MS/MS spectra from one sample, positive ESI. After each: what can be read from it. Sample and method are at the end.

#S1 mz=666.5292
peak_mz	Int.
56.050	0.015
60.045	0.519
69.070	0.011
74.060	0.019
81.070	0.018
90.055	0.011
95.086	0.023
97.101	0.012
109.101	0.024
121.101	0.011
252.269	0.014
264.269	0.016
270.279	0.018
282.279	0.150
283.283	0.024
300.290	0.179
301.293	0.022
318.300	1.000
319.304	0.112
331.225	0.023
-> Fragments with one fitting formula: 60.045 C2H6NO+. Tentative formulas, best first: C39H72NO7+, score 0.36. Elutes at 5.9 min.

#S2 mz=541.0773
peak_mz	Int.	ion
146.982	0.010
442.068	0.033
443.075	0.035	C25H15O8+ loss of C4H2O3
452.052	0.022
456.046	0.015
463.044	0.017
470.063	0.070
471.071	0.100	C26H15O9+ loss of C3H2O2
472.074	0.013
481.055	0.025
483.032	0.011
484.043	0.090
485.094	0.044
495.072	0.013
497.047	0.016
498.058	0.299	C27H14O10+•
499.066	0.710	C27H15O10+ loss of C2H2O
500.070	0.099
513.082	0.259	C28H17O10+ loss of CO
514.085	0.038
526.054	0.059
541.077	1.000	precursor
-> Likely formula C29H16O11 ([M+H]+, ion C29H17O11+). Confidence 0.81. Elutes at 5.9 min.

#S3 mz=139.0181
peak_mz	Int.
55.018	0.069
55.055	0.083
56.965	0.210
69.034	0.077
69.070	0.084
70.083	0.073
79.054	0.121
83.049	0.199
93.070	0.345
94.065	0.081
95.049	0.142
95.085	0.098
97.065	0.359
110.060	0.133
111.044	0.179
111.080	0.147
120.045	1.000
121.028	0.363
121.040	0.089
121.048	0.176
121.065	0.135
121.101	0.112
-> No annotation. Elutes at 6.0 min.

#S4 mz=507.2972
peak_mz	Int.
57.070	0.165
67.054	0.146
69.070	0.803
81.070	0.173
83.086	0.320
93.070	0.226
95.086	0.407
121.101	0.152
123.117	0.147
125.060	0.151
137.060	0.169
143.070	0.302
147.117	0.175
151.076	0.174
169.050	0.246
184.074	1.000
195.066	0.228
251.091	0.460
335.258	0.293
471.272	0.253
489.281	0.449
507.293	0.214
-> Fragments with one fitting formula: 169.050 C8H9O4+, 151.076 C9H11O2+, 147.117 C11H15+, 143.070 C7H11O3+, 137.060 C8H9O2+, 125.060 C7H9O2+, 123.117 C9H15+, 95.086 C7H11+, 93.070 C7H9+, 83.086 C6H11+, 81.070 C6H9+, 69.070 C5H9+, 67.054 C5H7+, 57.070 C4H9+. Elutes at 5.9 min.

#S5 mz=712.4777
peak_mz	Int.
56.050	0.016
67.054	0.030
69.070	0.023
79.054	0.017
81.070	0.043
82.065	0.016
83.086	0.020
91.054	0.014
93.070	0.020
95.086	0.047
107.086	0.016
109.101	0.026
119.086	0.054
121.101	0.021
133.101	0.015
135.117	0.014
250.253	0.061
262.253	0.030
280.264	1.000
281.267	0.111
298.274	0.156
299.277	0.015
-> Fragments with one fitting formula: 119.086 C9H11+. Tentative formulas, best first: C42H66NO8+, score 0.45. Elutes at 5.8 min.

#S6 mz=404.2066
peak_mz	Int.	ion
67.054	0.365	C5H7+
81.070	0.551	C6H9+
84.044	0.327	C4H6NO+
93.070	0.322	C7H9+
95.049	0.339	C6H7O+
95.086	0.520	C7H11+
107.085	0.482	C8H11+
109.101	0.423	C8H13+
119.086	0.324	C9H11+
121.101	0.405
123.044	0.416	C7H7O2+
130.050	0.468	C5H8NO3+
135.080	0.509	C9H11O+
145.101	0.506	C11H13+
147.117	0.505	C11H15+
149.060	0.555	C9H9O2+
202.168	0.341
341.212	0.376
359.222	0.988
367.187	0.547
385.199	1.000
386.202	0.448
-> Ion formula C22H30NO6+; adduct and structure open. Confidence 0.99. Elutes at 6.0 min.

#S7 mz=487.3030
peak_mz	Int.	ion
69.070	0.026	C5H9+
74.097	0.020
95.086	0.032	C7H11+
97.065	0.022	C6H9O+
107.086	0.015	C8H11+
113.096	0.023	C7H13O+
119.086	0.015	C9H11+
121.101	0.018
163.112	0.014	C11H15O+
203.107	0.016	C13H15O2+
221.079	0.025	C10H14NaO4+
245.118	0.016	C15H17O3+
291.123	0.021	C16H19O5+ loss of C11H25NaO
343.191	0.020
390.072	0.030
409.274	0.029	C27H37O3+ loss of H7NaO3
445.293	0.023	C25H42NaO5+ loss of C2H2O
446.134	0.025
468.281	0.020
469.294	0.080
470.296	0.016
487.303	1.000	precursor
-> Likely formula C27H44O6 ([M+Na]+, ion C27H44NaO6+). A better scan would help confirm this. Confidence 0.91. Elutes at 6.0 min.
Chance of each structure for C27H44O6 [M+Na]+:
  Ecdysone, CC(C(O)CCC(C)(C)O)C1CCC2(O)C3=CC(=O)C4CC(O)C(O)CC4(C)C3CCC12C, p=0.13
  CC(C)(O)CCC(O)C(C)(O)C1CCC2C3=CC(=O)C4CC(O)C(O)CC4(C)C3CCC21C, p=0.07
  something else, p=0.80

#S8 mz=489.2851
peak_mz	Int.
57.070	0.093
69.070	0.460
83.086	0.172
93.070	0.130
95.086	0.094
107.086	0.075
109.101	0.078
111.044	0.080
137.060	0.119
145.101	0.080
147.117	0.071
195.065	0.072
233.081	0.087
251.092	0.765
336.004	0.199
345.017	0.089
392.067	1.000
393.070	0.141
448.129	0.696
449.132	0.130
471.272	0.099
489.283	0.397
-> Tentative composition C28H41O7+. Much of the strong signal is not assigned to this ion. Elutes at 5.9 min.

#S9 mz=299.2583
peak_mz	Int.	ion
57.070	0.791	C4H9+
60.045	0.871
67.054	0.456	C5H7+
69.070	0.739	C5H9+
71.086	0.643	C5H11+
72.044	0.534
81.070	0.890	C6H9+
83.086	0.828	C6H11+
85.101	0.361	C6H13+
95.086	1.000	C7H11+
97.101	0.822	C7H13+
107.086	0.310	C8H11+ loss of C10H24O3
109.101	0.595	C8H13+ loss of C10H22O3
111.117	0.410	C8H15+ loss of C10H20O3
121.101	0.368
123.117	0.361	C9H15+ loss of C9H20O3
155.143	0.361	C10H19O+ loss of C8H16O2
245.226	0.407	C18H29+ loss of 3 H2O
263.237	0.348	C18H31O+ loss of 2 H2O
280.263	0.582
282.279	0.696
299.259	0.377	precursor
-> Likely formula C18H34O3 ([M+H]+, ion C18H35O3+). Class: Fatty Acyls. Confidence 0.82. Elutes at 6.1 min.
Chance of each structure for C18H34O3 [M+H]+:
  9-Oxooctadecanoic acid, CCCCCCCCCC(=O)CCCCCCCC(=O)O, p=0.46
  10-Oxooctadecanoic acid, CCCCCCCCC(=O)CCCCCCCCC(=O)O, p=0.05
  FA 18:1+1O, CCCCCCCCC1OC1CCCCCCCC(=O)O, p=0.04
  something else, p=0.45

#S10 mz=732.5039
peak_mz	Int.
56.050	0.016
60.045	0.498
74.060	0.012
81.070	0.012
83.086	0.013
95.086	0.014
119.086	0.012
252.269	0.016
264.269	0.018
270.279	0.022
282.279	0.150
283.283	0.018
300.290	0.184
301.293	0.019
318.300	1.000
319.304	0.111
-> Tentative formulas, best first: C42H70NO9+, score 0.68. The first would be C42H69NO9 as [M+H]+. Assuming C42H70NO9+: main product ions: 318.300 C18H40NO3+, 300.290 C18H38NO2+, 282.279 C18H36NO+, 60.045 C2H6NO+. Elutes at 5.9 min.

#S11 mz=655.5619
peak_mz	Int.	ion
56.050	0.016
60.045	0.647	C2H6NO+
62.060	0.017
71.086	0.012
74.060	0.016
81.070	0.017
83.086	0.017
90.055	0.015
95.086	0.021
97.101	0.012
109.101	0.011
252.268	0.016
264.269	0.022
270.280	0.026
282.279	0.187	C18H36NO+
283.283	0.020
300.290	0.211	C18H38NO2+
301.293	0.023
318.300	1.000	C18H40NO3+
319.304	0.102
320.258	0.048	C20H34NO2+
338.269	0.039
-> Tentative composition C38H75N2O6+. Confidence 0.73. Elutes at 5.9 min.

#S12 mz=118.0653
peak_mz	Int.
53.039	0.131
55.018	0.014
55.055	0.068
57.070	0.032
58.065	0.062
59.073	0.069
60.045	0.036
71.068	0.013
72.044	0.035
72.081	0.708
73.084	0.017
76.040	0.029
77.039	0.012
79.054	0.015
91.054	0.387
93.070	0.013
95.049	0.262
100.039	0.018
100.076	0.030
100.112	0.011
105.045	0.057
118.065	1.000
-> Tentative composition C8H8N+. Elutes at 6.0 min.

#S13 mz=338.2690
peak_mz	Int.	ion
62.060	0.768	C2H8NO+
67.054	0.105	C5H7+
69.070	0.082	C5H9+
71.086	0.189	C5H11+
81.070	0.159	C6H9+
83.086	0.055	C6H11+
93.070	0.074	C7H9+
95.086	0.155	C7H11+
99.081	0.204	C6H11O+
107.086	0.058	C8H11+
109.101	0.069	C8H13+
151.112	0.059	C10H15O+ loss of C10H21NO2
161.133	0.061	C12H17+ loss of C8H19NO3
179.143	0.120	C12H19O+ loss of C8H17NO2
212.972	0.061
222.185	0.221	C14H24NO+ loss of C6H12O2
226.951	0.092
240.196	0.281	C14H26NO2+ loss of C6H10O
240.967	0.289
320.259	1.000	C20H34NO2+ loss of H2O
321.265	0.112	C20H35NO2+•
338.271	0.317	precursor
-> Probably NAE 18:3;O, C20H35NO3, as [M+H]+. Confidence 0.82. Elutes at 5.9 min.

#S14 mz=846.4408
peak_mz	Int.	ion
69.034	0.036
107.086	0.031
111.044	0.017
119.086	1.000	C9H11+
120.089	0.052
129.055	0.035
133.065	0.017
135.081	0.302	C9H11O+
136.084	0.013
147.065	0.033
273.183	0.026
281.139	0.064	C15H21O5+
295.117	0.010
392.067	0.013
415.212	0.224	C24H31O6+
416.215	0.034
431.241	0.059
432.244	0.022
437.194	0.038
438.197	0.013
448.130	0.015
-> Tentatively Dimethyldibenzylidene sorbitol, Cc1ccc(C2OC3COC(c4ccc(C)c(C)c4)OC3C(C(O)CO)O2)cc1C or a related isomer (C24H30O6, [2M+NH4]+). Another ion of the same compound would help confirm this. Confidence 0.66. Elutes at 5.8 min.

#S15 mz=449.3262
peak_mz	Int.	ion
67.054	0.127	C5H7+
85.065	0.626	C5H9O+
95.049	0.078	C6H7O+
95.086	0.065	C7H11+
113.060	0.604	C6H9O2+
121.101	0.100
143.107	0.146	C8H15O2+
159.117	0.070	C12H15+
251.180	0.089
253.195	1.000
254.199	0.123
269.190	0.117
271.206	0.351	C19H27O+ loss of C8H18O4
283.242	0.297	C21H31+ loss of C6H14O5
285.221	0.080	C20H29O+ loss of C7H16O4
373.274	0.096	C24H37O3+ loss of C3H8O2
377.284	0.127	C27H37O+ loss of H8O4
395.294	0.298	C27H39O2+ loss of 3 H2O
413.305	0.325	C27H41O3+ loss of 2 H2O
431.315	0.586	C27H43O4+ loss of H2O
432.319	0.112
449.326	0.894	precursor
-> Tentative composition C27H45O5+. Confidence 0.59. Elutes at 6.1 min.

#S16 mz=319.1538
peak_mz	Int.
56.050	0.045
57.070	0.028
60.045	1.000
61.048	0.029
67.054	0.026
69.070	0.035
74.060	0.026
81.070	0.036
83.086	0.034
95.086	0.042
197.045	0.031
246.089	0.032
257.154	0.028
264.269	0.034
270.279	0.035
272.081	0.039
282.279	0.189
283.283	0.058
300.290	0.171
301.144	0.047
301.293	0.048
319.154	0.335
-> Tentative composition C18H23O5+. A better scan would help confirm this. Much of the strong signal is not assigned to this ion. Elutes at 5.8 min.

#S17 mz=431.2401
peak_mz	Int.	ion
85.065	0.061	C5H9O+
107.086	0.070	C8H11+
119.086	0.371	C9H11+
135.081	0.131	C9H11O+
161.133	0.062	C12H17+
163.037	0.122	C7H8NaO3+
170.118	0.115
182.118	0.104
214.108	0.392
215.111	0.062
215.180	0.134	C16H23+
253.195	0.206	C19H25+ loss of C4H11NaO6
270.194	0.067
271.206	0.369	C19H27O+ loss of C4H9NaO5
272.209	0.070
273.183	0.442	C16H26NaO2+ loss of C7H10O4
274.186	0.063
385.236	0.066	C22H34NaO4+ loss of CH2O2
412.286	0.281
413.230	0.195	C23H34NaO5+ loss of H2O
413.301	0.354
431.241	1.000	precursor
-> Tentative composition C23H36NaO6+. Another ion of the same compound would help confirm this. Confidence 0.66. Elutes at 5.9 min.

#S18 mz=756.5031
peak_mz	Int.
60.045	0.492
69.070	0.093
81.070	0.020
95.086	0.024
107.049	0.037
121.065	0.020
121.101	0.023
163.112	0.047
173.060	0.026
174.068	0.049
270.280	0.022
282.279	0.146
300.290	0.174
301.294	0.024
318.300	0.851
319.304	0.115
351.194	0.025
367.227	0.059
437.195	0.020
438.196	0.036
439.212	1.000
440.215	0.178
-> Fragments with one fitting formula: 69.070 C5H9+, 60.045 C2H6NO+. Elutes at 6.0 min.

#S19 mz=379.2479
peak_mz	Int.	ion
69.070	0.318	C5H9+
80.050	0.126
81.070	0.354	C6H9+
93.070	0.133	C7H9+
95.049	0.172	C6H7O+
95.086	0.309	C7H11+
107.086	0.177	C8H11+
109.101	0.423	C8H13+
119.086	0.198	C9H11+
121.101	0.207
123.044	0.232	C7H7O2+
133.101	0.139	C10H13+
145.102	0.130	C11H13+
147.117	0.165	C11H15+
149.060	0.179	C9H9O2+
189.164	0.274	C14H21+ loss of C8H14O5
240.967	0.230
337.105	0.266
338.108	1.000
343.227	0.170	C22H31O3+ loss of 2 H2O
361.237	0.180	C22H33O4+ loss of H2O
379.247	0.473	precursor
-> Likely formula C22H34O5 ([M+H]+, ion C22H35O5+). Class: Prenol lipids. Confidence 0.95. Elutes at 6.0 min.

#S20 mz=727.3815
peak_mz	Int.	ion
177.088	0.244
185.117	0.027	C10H17O3+
199.133	0.033	C11H19O3+
207.099	0.175
221.115	0.023
261.107	0.025	C9H14N6NaO2+
283.152	0.021
305.133	0.032
310.149	0.063
337.160	0.392
338.163	0.029
349.159	0.016
367.168	0.028
369.186	0.164
381.186	0.086
383.202	0.032
413.212	0.151
414.214	0.018
590.281	0.015
622.303	0.047	C23H41N11NaO8+ loss of C4H11NO2
695.355	0.078	C26H48N12NaO9+ loss of CH4O
727.382	1.000	precursor
-> Tentative composition C27H52N12NaO10+. Confidence 0.52. Elutes at 5.8 min.
Chance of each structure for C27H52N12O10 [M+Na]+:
  COCN(COC)c1nc(N(COC)COC)nc(N(COC)CN(COC)c2nc(N(COC)COC)nc(N(COC)COC)n2)n1, p=0.46
  something else, p=0.54

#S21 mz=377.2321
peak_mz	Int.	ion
81.070	0.250	C6H9+
86.060	0.409
95.049	0.560	C6H7O+
95.086	0.317	C7H11+
103.087	0.517
107.086	0.261	C8H11+
109.101	0.181	C8H13+
123.044	0.794	C7H7O2+
135.117	0.182	C10H15+
155.070	0.367	C8H11O3+
187.148	0.209	C14H19+ loss of C8H14O5
201.091	0.214	C13H13O2+ loss of C9H20O3
205.159	0.297	C14H21O+ loss of C8H12O4
223.169	0.454	C14H23O2+ loss of C8H10O3
281.190	0.214	C20H25O+ loss of C2H8O4
299.200	0.189	C20H27O2+ loss of C2H6O3
309.185	0.378	C21H25O2+ loss of CH8O3
327.196	0.338	C21H27O3+ loss of CH6O2
341.211	0.215	C22H29O3+ loss of 2 H2O
345.206	0.193	C21H29O4+ loss of CH4O
359.221	0.442	C22H31O4+ loss of H2O
377.232	1.000	precursor
-> Likely formula C22H32O5 ([M+H]+, ion C22H33O5+). Class: Prenol lipids. Confidence 0.83. Elutes at 5.8 min.

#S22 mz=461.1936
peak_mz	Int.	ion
69.034	0.053	C4H5O+
69.070	0.030
81.070	0.033
95.086	0.028
107.086	0.075	C8H11+
119.086	1.000	C9H11+
120.089	0.119
129.055	0.031
133.065	0.026
135.081	0.275	C9H11O+
136.084	0.037
147.065	0.029
165.091	0.031
281.138	0.037
306.280	0.024
325.068	0.051	C16H14NaO6+ loss of C10H16
415.210	0.050
419.242	0.021
442.094	0.026
443.095	0.219
444.102	0.045
461.194	0.758	precursor
-> Likely formula C26H30O6 ([M+Na]+, ion C26H30NaO6+). A better scan would help confirm this. Confidence 0.72. Elutes at 6.0 min.

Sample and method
Source: Alternaria
Instrument: Q Exactive
Study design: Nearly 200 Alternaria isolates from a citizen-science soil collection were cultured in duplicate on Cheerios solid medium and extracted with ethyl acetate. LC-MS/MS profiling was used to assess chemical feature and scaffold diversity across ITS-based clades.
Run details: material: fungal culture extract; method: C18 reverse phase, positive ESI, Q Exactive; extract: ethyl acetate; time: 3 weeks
Data set: Chemical and Genetic Fungal Diversity
Repository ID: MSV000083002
